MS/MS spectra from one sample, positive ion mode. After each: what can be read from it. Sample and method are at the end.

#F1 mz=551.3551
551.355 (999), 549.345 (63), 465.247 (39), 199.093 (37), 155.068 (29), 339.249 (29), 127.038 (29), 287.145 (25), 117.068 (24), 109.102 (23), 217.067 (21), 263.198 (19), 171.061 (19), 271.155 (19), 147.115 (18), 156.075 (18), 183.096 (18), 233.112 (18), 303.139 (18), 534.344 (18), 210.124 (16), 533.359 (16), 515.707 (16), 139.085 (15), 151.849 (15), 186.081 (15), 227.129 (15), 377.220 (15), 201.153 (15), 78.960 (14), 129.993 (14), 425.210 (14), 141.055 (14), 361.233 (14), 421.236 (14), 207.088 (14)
Fragments with one fitting formula: 141.055 C7H9O3+, 109.102 C8H13+. No confident formula. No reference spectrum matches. Eluted at 368 s.

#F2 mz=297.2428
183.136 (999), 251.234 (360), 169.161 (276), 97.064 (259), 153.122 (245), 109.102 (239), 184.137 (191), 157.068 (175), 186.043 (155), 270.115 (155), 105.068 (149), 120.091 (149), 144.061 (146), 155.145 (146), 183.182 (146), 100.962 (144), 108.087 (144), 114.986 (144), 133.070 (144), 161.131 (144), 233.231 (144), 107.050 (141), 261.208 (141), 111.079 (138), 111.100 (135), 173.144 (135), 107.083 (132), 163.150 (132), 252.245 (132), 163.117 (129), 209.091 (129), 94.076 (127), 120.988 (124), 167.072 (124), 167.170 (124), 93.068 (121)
Composition C18H33O3+; not identified further. Much of the strong signal is not assigned to this ion. Eluted at 368 s.

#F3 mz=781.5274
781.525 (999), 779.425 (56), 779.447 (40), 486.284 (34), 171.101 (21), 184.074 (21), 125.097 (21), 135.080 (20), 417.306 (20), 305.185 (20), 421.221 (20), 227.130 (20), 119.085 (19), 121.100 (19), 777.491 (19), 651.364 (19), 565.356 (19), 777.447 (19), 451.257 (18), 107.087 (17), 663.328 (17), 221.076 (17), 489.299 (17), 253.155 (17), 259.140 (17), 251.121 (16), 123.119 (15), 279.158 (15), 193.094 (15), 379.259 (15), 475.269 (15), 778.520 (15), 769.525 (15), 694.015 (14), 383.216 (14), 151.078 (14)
Fragments with one fitting formula: 125.097 C8H13O+, 121.100 C9H13+, 119.085 C9H11+. No confident formula. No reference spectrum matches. Eluted at 369 s.

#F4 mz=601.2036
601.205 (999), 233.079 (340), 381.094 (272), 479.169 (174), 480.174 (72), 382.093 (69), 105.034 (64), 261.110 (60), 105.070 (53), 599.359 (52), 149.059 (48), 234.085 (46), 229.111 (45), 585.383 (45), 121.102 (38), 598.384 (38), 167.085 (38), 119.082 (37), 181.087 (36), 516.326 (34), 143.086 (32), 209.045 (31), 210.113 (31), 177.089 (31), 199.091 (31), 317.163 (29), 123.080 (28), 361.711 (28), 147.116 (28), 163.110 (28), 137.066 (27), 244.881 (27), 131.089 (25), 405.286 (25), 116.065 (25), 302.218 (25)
Fragments with one fitting formula: 143.086 C11H11+, 121.102 C9H13+, 105.070 C8H9+. No confident formula. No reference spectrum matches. Eluted at 370 s.

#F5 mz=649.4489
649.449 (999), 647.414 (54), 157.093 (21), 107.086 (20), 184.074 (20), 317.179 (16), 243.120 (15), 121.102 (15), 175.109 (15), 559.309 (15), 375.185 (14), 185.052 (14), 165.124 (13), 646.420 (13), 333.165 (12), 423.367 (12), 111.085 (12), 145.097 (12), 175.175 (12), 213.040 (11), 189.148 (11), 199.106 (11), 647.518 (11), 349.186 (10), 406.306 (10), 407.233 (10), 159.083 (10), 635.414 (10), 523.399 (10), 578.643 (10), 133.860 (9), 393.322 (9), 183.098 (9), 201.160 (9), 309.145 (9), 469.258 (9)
Fragments with one fitting formula: 121.102 C9H13+, 107.086 C8H11+. No confident formula. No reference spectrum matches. Eluted at 373 s.

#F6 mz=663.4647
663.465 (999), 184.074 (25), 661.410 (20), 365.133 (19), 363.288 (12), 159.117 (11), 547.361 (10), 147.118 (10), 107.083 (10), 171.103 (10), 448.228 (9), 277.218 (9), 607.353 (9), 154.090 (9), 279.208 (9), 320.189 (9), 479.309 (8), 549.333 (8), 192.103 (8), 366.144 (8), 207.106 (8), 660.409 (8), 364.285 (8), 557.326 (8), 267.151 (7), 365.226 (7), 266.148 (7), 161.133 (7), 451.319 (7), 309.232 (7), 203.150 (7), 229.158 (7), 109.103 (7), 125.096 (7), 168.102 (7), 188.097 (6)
Fragments with one fitting formula: 161.133 C12H17+, 159.117 C12H15+, 147.118 C11H15+. No confident formula. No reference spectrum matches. Eluted at 375 s.

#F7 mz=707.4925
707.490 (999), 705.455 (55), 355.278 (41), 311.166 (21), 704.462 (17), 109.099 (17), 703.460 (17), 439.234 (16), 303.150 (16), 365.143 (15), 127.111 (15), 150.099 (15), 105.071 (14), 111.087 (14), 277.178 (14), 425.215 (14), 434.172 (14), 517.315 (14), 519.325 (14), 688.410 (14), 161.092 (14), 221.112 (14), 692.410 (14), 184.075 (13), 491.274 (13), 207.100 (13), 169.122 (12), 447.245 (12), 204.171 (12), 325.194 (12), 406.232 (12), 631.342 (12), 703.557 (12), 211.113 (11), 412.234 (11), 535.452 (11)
Fragments with one fitting formula: 161.092 C6H13N2O3+, 105.071 C8H9+. No confident formula. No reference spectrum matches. Eluted at 385 s.

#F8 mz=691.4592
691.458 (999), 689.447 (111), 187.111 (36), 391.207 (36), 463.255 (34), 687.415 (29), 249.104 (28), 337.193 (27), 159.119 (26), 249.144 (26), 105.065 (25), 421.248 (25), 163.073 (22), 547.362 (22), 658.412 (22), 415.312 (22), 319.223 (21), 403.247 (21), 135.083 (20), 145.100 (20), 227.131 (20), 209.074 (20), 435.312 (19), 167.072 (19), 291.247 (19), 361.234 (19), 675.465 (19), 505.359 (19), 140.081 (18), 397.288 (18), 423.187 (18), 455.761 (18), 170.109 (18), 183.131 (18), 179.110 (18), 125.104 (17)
Fragments with one fitting formula: 140.081 C6H10N3O+, 105.065 C3H9N2O2+. No confident formula. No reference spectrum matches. Eluted at 390 s.

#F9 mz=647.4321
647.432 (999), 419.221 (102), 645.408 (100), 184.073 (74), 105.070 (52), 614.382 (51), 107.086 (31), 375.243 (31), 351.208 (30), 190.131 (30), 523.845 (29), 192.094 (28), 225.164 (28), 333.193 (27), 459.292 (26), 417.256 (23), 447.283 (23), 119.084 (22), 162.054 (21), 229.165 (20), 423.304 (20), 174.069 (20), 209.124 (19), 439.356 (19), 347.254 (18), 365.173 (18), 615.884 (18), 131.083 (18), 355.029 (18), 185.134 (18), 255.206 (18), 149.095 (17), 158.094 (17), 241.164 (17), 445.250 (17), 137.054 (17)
Fragments with one fitting formula: 107.086 C8H11+, 105.070 C8H9+. No confident formula. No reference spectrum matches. Eluted at 391 s.

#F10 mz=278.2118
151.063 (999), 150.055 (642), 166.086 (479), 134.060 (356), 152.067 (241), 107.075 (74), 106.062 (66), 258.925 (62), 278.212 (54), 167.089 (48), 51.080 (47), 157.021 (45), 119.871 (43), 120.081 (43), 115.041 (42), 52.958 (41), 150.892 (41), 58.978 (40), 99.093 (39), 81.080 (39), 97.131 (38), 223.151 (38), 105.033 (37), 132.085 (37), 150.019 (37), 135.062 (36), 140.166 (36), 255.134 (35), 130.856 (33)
[M+H]+ of C17H27NO2, probably 2-Ethylhexyl 4-(dimethylamino)benzoate, CCCCC(CC)COC(=O)c1ccc(N(C)C)cc1. Likely class: Benzene and substituted derivatives. Eluted at 408 s.
Structure candidates for C17H27NO2 [M+H]+, most likely first: 87% 2-Ethylhexyl 4-(dimethylamino)benzoate, CCCCC(CC)COC(=O)c1ccc(N(C)C)cc1; 13% none of these

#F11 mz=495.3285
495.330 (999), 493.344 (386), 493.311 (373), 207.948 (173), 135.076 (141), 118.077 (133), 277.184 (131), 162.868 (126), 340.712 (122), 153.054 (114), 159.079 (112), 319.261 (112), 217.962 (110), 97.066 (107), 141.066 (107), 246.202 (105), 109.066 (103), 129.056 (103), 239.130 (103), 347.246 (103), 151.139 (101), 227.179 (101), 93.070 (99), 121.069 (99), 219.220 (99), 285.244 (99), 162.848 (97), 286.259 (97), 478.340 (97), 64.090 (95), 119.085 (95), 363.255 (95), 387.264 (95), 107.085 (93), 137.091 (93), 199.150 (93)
Fragments with one fitting formula: 119.085 C9H11+, 107.085 C8H11+, 93.070 C7H9+. No confident formula. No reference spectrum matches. Eluted at 413 s.

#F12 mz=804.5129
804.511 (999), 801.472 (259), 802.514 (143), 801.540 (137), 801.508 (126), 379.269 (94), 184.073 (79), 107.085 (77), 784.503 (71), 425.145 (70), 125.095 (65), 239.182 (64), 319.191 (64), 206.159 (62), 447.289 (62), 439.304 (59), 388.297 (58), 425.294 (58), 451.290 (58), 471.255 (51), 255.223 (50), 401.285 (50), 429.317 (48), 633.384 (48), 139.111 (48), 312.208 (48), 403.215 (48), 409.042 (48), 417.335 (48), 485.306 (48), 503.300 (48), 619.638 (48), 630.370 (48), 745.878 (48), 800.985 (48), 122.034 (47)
Neutral losses: HF to 784.503. Fragments with one fitting formula: 107.085 C8H11+. No confident formula. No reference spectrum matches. Eluted at 416 s.

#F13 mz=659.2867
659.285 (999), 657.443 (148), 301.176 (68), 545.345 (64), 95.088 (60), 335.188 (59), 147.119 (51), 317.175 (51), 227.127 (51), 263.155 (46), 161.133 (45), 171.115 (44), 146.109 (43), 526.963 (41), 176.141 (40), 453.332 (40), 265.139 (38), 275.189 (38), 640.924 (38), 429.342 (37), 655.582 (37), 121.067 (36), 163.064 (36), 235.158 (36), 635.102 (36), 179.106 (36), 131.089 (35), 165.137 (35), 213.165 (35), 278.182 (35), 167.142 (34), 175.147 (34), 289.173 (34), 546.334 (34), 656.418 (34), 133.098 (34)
Ion formula probably C33H50NaO8P2+. Another ion of the same compound would help confirm this. Eluted at 418 s.

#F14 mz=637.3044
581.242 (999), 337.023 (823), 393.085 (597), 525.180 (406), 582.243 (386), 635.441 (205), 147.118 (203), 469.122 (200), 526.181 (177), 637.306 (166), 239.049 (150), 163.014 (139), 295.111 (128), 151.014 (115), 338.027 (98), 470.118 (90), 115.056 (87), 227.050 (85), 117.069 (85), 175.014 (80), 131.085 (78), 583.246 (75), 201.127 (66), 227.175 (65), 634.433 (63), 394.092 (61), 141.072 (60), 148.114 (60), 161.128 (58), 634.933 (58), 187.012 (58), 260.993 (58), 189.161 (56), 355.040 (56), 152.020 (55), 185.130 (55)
Neutral losses: C4H8 to 581.242. Ion formula probably C33H51O8P2+. Eluted at 418 s.
Structure candidates for C33H50O8P2 [M+H]+, most likely first: 47% CC(C)(C)c1ccc(OP2(=O)OCC3(CO2)COP(=O)(Oc2ccc(C(C)(C)C)cc2C(C)(C)C)OC3)c(C(C)(C)C)c1; 53% none of these

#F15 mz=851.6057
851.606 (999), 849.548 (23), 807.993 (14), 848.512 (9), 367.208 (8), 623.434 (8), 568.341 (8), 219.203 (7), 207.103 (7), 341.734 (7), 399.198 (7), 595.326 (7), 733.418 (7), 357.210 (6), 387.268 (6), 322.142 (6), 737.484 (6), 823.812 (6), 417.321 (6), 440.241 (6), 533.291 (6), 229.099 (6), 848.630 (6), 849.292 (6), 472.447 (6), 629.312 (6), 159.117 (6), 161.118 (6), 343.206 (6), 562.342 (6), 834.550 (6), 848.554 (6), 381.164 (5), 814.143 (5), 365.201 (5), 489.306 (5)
Fragments with one fitting formula: 161.118 C8H17O3+, 159.117 C12H15+. No confident formula. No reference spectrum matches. Eluted at 420 s.

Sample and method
Source given for the study: Homo sapiens
Instrument: maXis
Study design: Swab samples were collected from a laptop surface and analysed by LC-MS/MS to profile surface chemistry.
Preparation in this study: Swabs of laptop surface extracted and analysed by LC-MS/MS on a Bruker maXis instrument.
Setting: laptop surface
Material: laptop surface swab
Study: laptop v3
Accession: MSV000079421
